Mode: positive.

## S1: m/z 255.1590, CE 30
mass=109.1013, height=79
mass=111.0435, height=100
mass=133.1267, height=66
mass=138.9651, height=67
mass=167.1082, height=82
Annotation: Best ion formula, uncertain: C14H23O4+. The spectrum may be mixed. RT 2.5 min.

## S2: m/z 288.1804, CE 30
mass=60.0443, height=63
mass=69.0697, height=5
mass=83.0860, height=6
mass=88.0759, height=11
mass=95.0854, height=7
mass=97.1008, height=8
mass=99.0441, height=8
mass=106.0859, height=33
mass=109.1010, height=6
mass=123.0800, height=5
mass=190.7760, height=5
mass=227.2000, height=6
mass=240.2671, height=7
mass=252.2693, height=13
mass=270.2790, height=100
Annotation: Best ion formula, uncertain: C14H26NO5+. A better scan would help confirm this. The spectrum may be mixed. RT 2.5 min.

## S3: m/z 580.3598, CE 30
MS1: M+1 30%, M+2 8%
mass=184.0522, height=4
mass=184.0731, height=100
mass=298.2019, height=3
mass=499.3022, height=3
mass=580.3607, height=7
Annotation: A weak lead: PC 20:1;O, C28H54NO9P, [M+H]+. A better scan would help confirm this. Estimated probability 0.52. RT 2.5 min.
Peak formulas, by exact mass: m/z 184.0731 C5H15NO4P+; m/z 580.3607 C28H55NO9P+ precursor

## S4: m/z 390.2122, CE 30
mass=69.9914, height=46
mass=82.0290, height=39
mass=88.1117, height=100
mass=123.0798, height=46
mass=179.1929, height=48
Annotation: Best ion formula, uncertain: C18H32NO8+. A better scan would help confirm this. Estimated probability 0.79. The spectrum may be mixed. RT 2.5 min.
Peak formulas, by exact mass: m/z 69.9914 C2NO2+; m/z 82.0290 C4H4NO+; m/z 88.1117 C5H14N+; m/z 123.0798 C8H11O+

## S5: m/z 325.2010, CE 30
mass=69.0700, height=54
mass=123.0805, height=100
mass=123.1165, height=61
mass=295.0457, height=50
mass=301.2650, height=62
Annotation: Ion formula C18H29O5+; adduct and structure open. A better scan would help confirm this. Estimated probability 0.95. The spectrum may be mixed. RT 2.5 min.
Peak formulas, by exact mass: m/z 69.0700 C5H9+; m/z 123.0805 C8H11O+; m/z 123.1165 C9H15+

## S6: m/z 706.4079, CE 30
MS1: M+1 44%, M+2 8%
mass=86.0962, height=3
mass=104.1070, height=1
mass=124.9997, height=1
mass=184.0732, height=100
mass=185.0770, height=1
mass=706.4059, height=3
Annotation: Best ion formula, uncertain: C38H61NO9P+. This ion alone may not settle the call. Estimated probability 0.61. RT 2.5 min.
Peak formulas, by exact mass: m/z 184.0732 C5H15NO4P+; m/z 706.4059 C38H61NO9P+ precursor

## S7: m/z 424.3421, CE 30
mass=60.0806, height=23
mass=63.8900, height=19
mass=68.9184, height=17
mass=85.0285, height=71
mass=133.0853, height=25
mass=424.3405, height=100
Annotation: Best ion formula, uncertain: C25H46NO4+. Likely class: Fatty Acyls. Estimated probability 0.90. The spectrum may be mixed. RT 2.5 min.
Peak formulas, by exact mass: m/z 60.0806 C3H10N+; m/z 85.0285 C4H5O2+; m/z 424.3405 C25H46NO4+ precursor

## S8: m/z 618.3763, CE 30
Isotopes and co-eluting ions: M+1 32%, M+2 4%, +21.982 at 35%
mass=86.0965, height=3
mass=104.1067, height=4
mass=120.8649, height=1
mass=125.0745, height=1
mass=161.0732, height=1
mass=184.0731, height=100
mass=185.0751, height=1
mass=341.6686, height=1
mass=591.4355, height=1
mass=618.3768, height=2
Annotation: Best ion formula, uncertain: C31H57NO9P+. Estimated probability 0.62. RT 2.5 min.
Peak formulas, by exact mass: m/z 104.1067 C5H14NO+; m/z 184.0731 C5H15NO4P+; m/z 618.3768 C31H57NO9P+ precursor

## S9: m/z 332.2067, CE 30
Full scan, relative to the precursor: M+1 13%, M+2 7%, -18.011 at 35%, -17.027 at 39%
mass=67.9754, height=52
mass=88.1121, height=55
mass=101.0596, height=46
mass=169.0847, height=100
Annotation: Best ion formula, uncertain: C16H30NO6+. A better scan would help confirm this. Estimated probability 0.78. RT 2.5 min.
Peak formulas, by exact mass: m/z 88.1121 C5H14N+; m/z 101.0596 C5H9O2+; m/z 169.0847 C9H13O3+

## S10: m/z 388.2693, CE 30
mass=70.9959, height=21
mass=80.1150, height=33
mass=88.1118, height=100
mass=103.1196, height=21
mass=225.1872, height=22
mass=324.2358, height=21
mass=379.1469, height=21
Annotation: Best ion formula, uncertain: C20H38NO6+. A better scan would help confirm this. The spectrum may be mixed. RT 2.5 min.

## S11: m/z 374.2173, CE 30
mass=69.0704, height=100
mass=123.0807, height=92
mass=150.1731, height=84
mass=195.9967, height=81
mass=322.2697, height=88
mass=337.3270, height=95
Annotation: Best ion formula, uncertain: C18H32NO7+. A better scan would help confirm this. Some main peaks are unassigned, so the spectrum may be mixed. The spectrum may be mixed. RT 2.5 min.

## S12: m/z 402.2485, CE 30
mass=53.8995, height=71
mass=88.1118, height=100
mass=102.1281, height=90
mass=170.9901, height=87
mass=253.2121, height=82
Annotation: Best ion formula, uncertain: C20H36NO7+. A better scan would help confirm this. Some main peaks are unassigned, so the spectrum may be mixed. The spectrum may be mixed. RT 2.5 min.

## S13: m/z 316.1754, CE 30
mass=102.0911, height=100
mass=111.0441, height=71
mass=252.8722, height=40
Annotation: Best ion formula, uncertain: C15H26NO6+. Estimated probability 0.52. The spectrum may be mixed. RT 2.5 min.
Peak formulas, by exact mass: m/z 102.0911 C5H12NO+; m/z 111.0441 C6H7O2+

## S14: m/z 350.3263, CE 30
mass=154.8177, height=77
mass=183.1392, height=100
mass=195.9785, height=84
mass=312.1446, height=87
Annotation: Best ion formula, uncertain: C19H44NO4+. A better scan would help confirm this. Some main peaks are unassigned, so the spectrum may be mixed. The spectrum may be mixed. RT 2.5 min.

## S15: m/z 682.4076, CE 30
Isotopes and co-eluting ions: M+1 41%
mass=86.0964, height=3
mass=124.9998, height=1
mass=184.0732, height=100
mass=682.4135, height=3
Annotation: A weak lead: PS 30:4, C36H62NO10P, [M+H-H2O]+. A better scan would help confirm this. Estimated probability 0.67. RT 2.5 min.
Peak formulas, by exact mass: m/z 184.0732 C5H15NO4P+; m/z 682.4135 C36H61NO9P+ precursor

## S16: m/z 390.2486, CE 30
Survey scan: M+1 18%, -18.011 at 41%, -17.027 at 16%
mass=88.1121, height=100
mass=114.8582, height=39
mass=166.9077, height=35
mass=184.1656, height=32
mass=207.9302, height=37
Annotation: Best ion formula, uncertain: C19H36NO7+. A better scan would help confirm this. Some main peaks are unassigned, so the spectrum may be mixed. RT 2.5 min.

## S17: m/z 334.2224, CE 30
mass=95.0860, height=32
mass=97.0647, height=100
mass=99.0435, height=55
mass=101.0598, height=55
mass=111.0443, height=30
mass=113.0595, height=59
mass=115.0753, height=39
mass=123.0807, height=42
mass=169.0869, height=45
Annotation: Ion formula C16H32NO6+; adduct and structure open. A better scan would help confirm this. Estimated probability 0.90. The spectrum may be mixed. RT 2.5 min.
Peak formulas, by exact mass: m/z 95.0860 C7H11+; m/z 97.0647 C6H9O+; m/z 99.0435 C5H7O2+; m/z 101.0598 C5H9O2+; m/z 111.0443 C6H7O2+; m/z 113.0595 C6H9O2+; m/z 115.0753 C6H11O2+; m/z 123.0807 C8H11O+

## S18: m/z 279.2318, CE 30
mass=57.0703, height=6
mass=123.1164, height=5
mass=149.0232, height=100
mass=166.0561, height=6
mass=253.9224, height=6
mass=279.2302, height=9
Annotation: Ion formula C18H31O2+; adduct and structure open. A better scan would help confirm this. Some main peaks are unassigned, so the spectrum may be mixed. The spectrum may be mixed. RT 2.5 min.

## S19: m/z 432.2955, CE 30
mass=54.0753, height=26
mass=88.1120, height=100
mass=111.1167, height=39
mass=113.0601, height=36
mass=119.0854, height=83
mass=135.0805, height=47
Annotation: Best ion formula, uncertain: C22H42NO7+. A better scan would help confirm this. Estimated probability 0.71. The spectrum may be mixed. RT 2.5 min.
Peak formulas, by exact mass: m/z 88.1120 C5H14N+; m/z 111.1167 C8H15+; m/z 113.0601 C6H9O2+; m/z 119.0854 C9H11+; m/z 135.0805 C9H11O+

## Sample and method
Source: Caenorhabditis elegans
Acquired on: Thermo Orbitrap ID-X Tribrid
Method: positive mode lipidomics, C18
Material: whole worms (day 1 adults)
Medium: NGM plates with OP50, 51 mM NaCl
Time: day 1 adult
Genotype: wild type
This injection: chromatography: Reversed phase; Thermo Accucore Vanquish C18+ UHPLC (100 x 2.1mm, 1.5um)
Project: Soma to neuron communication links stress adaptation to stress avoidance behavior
